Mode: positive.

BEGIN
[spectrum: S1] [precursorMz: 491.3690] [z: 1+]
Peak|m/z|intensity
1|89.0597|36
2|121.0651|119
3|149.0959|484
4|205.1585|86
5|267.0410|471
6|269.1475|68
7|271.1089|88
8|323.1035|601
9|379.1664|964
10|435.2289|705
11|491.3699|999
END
Tentative composition C28H52NaO5+. This scan alone may not settle the call. RT 6.7 min.

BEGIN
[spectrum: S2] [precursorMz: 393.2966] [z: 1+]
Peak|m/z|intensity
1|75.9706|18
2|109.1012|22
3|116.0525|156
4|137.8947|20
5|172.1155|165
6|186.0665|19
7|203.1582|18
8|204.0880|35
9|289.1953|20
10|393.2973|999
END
Tentative composition C22H42NaO4+. This scan alone may not settle the call. RT 6.9 min.

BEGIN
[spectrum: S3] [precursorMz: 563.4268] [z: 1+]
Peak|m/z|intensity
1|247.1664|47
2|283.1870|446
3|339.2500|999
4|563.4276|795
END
Tentative composition C32H60NaO6+. Estimated probability 0.67. RT 6.9 min.
Assigned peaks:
- 563.4276: C32H60NaO6+ precursor
- 339.2500: C18H36NaO4+
- 283.1870: C14H28NaO4+
- 247.1664: C14H24NaO2+

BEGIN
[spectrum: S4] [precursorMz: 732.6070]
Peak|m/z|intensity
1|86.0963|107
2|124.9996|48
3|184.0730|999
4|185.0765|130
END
Tentative composition C41H84N2O6P+. The selected precursor is its M+1 isotope peak. Estimated probability 0.80. RT 6.9 min.

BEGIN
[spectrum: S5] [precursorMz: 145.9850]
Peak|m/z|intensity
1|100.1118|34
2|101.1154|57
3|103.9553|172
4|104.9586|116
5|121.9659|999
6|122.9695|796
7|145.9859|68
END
Likely inorganic or metal-containing ion. Estimated probability 0.80. RT 6.9 min.

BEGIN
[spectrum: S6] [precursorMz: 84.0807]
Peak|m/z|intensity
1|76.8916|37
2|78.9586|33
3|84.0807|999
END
Composition C5H10N+; not identified further. This scan alone may not settle the call. RT 7.0 min.

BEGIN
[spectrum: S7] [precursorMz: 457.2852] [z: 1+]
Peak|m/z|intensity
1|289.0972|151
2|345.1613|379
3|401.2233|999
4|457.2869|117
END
Likely formula C28H41O3P ([M+H]+, ion C28H42O3P+). Estimated probability 0.71. RT 7.0 min.
Ranked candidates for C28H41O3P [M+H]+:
- CC(C)(C)c1cc(C(C)(C)C)c2op(O)oc3c(C(C)(C)C)cc(C(C)(C)C)cc3c2c1 27%
- other 73%
Assigned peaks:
- 457.2869: C28H42O3P+ precursor
- 401.2233: C24H34O3P+
- 345.1613: C20H26O3P+
- 289.0972: C16H18O3P+

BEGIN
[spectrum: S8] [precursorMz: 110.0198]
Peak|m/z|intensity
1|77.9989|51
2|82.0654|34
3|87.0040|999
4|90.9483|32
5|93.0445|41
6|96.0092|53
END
Reads as magnesium adduct ion (MgC2H4N3O+). This scan alone may not settle the call. Estimated probability 0.90. RT 7.0 min.

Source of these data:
Sample origin: Homo sapiens
Acquired on: Q Exactive
Extract: methanol-water (1:1)
Clinical group: no disease reported
Material: tooth powder
Method: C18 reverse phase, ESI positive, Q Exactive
Project: phase2 1000 teeth
